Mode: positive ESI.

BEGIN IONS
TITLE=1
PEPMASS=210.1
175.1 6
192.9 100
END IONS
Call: Best ion formula, uncertain: C6H12NO7+. Another ion of the same compound would help confirm this. RT 487 s. CE 35.

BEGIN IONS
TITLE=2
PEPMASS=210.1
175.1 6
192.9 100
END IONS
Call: Best ion formula, uncertain: C6H12NO7+. Another ion of the same compound would help confirm this. RT 489 s. CE 35.

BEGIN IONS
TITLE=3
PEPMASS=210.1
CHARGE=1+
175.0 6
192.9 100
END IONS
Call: Best ion formula, uncertain: C6H12NO7+. Another ion of the same compound would help confirm this. RT 492 s. CE 35.

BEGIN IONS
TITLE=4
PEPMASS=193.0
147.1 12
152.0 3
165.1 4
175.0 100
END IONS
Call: Best ion formula, uncertain: C6H9O7+. A better scan would help confirm this. RT 493 s. CE 35.

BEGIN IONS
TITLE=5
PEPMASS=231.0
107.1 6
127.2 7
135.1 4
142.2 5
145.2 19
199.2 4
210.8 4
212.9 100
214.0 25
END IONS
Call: Best ion formula, uncertain: C6H8KO7+. Another ion of the same compound would help confirm this. RT 494 s. CE 35.

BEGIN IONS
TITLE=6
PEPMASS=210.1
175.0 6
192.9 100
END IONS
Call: Best ion formula, uncertain: C6H12NO7+. Another ion of the same compound would help confirm this. RT 494 s. CE 35.

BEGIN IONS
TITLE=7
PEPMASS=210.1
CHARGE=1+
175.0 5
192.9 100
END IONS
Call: Best ion formula, uncertain: C6H12NO7+. Another ion of the same compound would help confirm this. RT 496 s. CE 35.

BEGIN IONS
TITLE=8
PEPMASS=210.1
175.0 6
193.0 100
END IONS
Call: Best ion formula, uncertain: C6H12NO7+. Another ion of the same compound would help confirm this. RT 498 s. CE 35.

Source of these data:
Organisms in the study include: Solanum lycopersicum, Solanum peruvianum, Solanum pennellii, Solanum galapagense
Acquired on: LTQ-FT (Thermo Fisher Scientific)
Sample: cultivar: LA1777; tissue: fruit; organism: Solanum habrochaites
Data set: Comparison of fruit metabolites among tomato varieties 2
